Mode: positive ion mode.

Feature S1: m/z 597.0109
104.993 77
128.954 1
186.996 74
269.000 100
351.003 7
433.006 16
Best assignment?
Probably not a sample metabolite as such: salt cluster ion, C14H21O14Na8+. (p = 0.94). Observed at 7.4 min. Collision energy 35.

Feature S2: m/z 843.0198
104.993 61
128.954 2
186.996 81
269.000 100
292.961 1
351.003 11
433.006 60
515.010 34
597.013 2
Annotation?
Probably not a sample metabolite as such: salt cluster ion, C20H30O20Na11+. (p = 0.67). Observed at 7.4 min. Collision energy 35.

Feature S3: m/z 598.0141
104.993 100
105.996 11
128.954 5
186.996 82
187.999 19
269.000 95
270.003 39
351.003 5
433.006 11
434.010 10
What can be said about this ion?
Ranked ion formulas (unconfirmed): C14H22N3O17P2S+ (score 0.09, explains 96%). Observed at 7.4 min. Collision energy 35.

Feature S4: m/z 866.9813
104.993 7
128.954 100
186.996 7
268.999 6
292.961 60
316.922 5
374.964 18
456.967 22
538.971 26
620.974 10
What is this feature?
Probably not a sample metabolite as such: salt cluster ion, C16H26N2O23Na11+. (p = 0.75). Observed at 7.4 min. Collision energy 35.

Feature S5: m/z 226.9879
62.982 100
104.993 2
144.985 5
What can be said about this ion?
Probably not a sample metabolite as such: salt cluster ion, C4H7O5Na4+. (p = 0.97). Observed at 7.4 min. Collision energy 35.

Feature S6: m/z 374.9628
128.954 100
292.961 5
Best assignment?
Reads as inorganic or metal-containing ion. This scan alone may not settle the call. (p = 0.78). Observed at 7.4 min. Collision energy 35.

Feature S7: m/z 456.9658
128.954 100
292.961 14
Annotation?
Reads as inorganic or metal-containing ion. This scan alone may not settle the call. (p = 0.78). Observed at 7.4 min. Collision energy 35.

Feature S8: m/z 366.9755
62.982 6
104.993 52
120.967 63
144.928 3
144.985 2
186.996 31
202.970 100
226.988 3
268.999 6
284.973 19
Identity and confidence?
Probably not a sample metabolite as such: salt cluster ion, C6H12O10PNa4+. (p = 0.93). Observed at 7.4 min. Collision energy 35.

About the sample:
Source: Vibrio cholerae
Instrument: Thermo Fusion Orbitrap
Material: bacterial cells
Method: hilic pos
Strain: N16961 background
Genotype: wild type
Sample: sample source: Bacterial origin
Dataset: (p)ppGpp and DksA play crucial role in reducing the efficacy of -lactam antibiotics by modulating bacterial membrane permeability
